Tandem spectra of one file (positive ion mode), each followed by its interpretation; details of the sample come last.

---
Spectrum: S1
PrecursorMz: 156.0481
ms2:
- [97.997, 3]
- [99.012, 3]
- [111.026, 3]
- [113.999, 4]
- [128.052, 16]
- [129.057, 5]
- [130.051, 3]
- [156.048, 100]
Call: Tentative composition C7H10NOS+. This scan alone may not settle the call. Eluted at 155 s.

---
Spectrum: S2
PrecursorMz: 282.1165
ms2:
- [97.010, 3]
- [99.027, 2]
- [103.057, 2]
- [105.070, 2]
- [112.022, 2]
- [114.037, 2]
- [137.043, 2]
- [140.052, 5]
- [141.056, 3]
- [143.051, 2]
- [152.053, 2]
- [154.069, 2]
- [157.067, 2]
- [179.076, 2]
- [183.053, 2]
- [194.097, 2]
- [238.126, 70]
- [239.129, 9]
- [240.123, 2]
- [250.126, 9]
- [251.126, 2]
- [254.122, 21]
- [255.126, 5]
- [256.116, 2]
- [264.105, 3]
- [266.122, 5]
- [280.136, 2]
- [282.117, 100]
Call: Losses from the precursor: CO to 254.122, CO2 to 238.126. Ranked ion formulas (unconfirmed): C14H20NO3S+ 0.61. The first would be C14H19NO3S as [M+H]+. If C14H20NO3S+: peaks explained: 264.105 C14H18NO2S+, 254.122 C13H20NO2S+, 238.126 C13H20NOS+, 97.010 C5H5S+. Eluted at 154 s.

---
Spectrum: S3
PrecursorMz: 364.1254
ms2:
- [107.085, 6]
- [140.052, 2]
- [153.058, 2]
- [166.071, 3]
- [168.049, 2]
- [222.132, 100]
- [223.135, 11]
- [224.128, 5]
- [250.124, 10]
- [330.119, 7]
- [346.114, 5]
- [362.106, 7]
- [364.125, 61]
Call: Small ions: 107.085 C8H11+. Ranked ion formulas (unconfirmed): C15H26NO5S2+ 0.26. Eluted at 156 s.

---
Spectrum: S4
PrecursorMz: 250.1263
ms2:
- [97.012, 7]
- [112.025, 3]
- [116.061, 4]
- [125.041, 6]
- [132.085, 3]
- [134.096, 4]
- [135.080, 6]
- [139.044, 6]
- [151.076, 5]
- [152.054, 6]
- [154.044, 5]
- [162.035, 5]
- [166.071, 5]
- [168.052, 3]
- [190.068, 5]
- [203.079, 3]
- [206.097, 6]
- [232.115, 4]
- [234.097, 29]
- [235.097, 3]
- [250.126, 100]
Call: Losses from the precursor: H2O to 232.115. Small ions: 134.096 C9H12N+. Eluted at 153 s.

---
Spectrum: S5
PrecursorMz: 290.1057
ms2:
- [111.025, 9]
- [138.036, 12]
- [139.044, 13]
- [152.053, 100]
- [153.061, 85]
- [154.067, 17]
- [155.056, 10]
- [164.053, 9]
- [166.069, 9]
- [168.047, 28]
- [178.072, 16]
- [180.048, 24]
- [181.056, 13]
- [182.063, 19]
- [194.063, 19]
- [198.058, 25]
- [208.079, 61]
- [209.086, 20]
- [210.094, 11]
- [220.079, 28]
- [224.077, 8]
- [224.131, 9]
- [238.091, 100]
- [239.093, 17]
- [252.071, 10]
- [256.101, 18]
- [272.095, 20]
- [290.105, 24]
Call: Tentative composition C12H20NO5S+. This ion alone may not settle the call. (p = 0.73). Eluted at 156 s.
Peaks:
  290.105 C12H20NO5S+ precursor
  272.095 C12H18NO4S+
  210.094 C11H16NOS+
  209.086 C11H15NOS+•
  198.058 C9H12NO2S+
  194.063 C10H12NOS+
  182.063 C9H12NOS+
  181.056 C9H11NOS+•
  180.048 C9H10NOS+
  164.053 C9H10NS+
  139.044 C7H9NS+•
  111.025 C6H7S+

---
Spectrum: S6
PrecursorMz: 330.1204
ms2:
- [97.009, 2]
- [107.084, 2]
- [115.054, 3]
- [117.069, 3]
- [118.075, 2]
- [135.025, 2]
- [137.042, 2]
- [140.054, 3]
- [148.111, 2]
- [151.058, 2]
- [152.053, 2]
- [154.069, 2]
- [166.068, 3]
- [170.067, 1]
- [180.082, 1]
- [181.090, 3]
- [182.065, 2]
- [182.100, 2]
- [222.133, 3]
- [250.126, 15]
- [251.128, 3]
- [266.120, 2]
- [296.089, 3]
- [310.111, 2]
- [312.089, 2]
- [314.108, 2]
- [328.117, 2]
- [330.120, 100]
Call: Small ions: 148.111 C10H14N+, 115.054 C9H7+. Eluted at 155 s.

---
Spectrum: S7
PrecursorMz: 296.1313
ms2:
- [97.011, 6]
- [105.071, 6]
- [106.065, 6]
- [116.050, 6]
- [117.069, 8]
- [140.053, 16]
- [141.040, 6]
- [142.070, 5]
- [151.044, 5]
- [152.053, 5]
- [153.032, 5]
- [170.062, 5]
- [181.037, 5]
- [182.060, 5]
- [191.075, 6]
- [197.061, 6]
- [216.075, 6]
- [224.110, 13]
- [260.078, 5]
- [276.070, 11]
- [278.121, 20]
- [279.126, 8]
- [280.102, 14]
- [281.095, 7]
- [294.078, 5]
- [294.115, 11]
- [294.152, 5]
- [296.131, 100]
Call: Tentative composition C15H22NO3S+. (p = 0.76). Eluted at 156 s.
Peaks:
  296.131 C15H22NO3S+ precursor
  280.102 C14H18NO3S+
  278.121 C15H20NO2S+
  191.075 C11H13NS+•
  182.060 C12H8NO+
  170.062 C8H12NOS+
  151.044 C8H9NS+•
  117.069 C9H9+
  116.050 C8H6N+
  106.065 C7H8N+
  97.011 C5H5S+

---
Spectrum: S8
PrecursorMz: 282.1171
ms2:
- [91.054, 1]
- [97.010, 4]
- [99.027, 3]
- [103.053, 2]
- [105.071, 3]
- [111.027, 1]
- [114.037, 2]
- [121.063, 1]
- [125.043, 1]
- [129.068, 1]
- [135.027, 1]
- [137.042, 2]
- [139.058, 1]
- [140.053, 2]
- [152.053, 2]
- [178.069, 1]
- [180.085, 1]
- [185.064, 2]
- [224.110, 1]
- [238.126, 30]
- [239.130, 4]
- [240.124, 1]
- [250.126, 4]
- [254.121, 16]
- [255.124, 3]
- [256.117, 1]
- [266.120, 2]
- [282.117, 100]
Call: Losses from the precursor: CO to 254.121, CO2 to 238.126. Small ions: 105.071 C8H9+. Ranked ion formulas (unconfirmed): C14H20NO3S+ 0.30. Eluted at 155 s.

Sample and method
Source: Cyanobacteria
MS platform: maXis
Study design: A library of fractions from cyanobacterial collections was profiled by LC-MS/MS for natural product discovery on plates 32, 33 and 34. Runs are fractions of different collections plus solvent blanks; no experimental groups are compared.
Study: Cyanobacteria Plate 32 33 34
MassIVE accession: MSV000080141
